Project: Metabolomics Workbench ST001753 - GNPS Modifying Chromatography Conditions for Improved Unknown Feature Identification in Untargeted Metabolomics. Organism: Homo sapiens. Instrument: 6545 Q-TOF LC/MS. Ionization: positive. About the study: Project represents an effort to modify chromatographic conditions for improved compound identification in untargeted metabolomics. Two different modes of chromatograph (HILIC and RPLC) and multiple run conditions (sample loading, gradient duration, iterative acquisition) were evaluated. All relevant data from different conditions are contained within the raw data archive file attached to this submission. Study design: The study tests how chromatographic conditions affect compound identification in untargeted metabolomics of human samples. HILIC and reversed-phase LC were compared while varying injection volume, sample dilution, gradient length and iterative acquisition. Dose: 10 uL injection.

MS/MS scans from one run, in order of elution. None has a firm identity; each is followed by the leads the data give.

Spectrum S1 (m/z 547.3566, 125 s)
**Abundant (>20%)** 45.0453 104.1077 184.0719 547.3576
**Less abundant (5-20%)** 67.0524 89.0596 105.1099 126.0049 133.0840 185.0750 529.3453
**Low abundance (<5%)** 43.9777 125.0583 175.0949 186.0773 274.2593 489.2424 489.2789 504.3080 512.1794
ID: Losses from the precursor: H2O to 529.3453. Low-mass fragments fit 89.0596 C4H9O2+.

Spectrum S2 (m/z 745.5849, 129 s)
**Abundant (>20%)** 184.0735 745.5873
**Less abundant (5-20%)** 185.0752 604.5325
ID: Ion C41H82N2O7P+, likely [M+H]+ of C41H81N2O7P; structure open.

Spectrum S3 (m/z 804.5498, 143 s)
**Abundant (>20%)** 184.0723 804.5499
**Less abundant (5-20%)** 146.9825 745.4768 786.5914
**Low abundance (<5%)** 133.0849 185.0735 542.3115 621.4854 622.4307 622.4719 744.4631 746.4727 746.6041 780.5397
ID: Likely the lipid PC 38:7 (C46H78NO8P, [M+H]+).
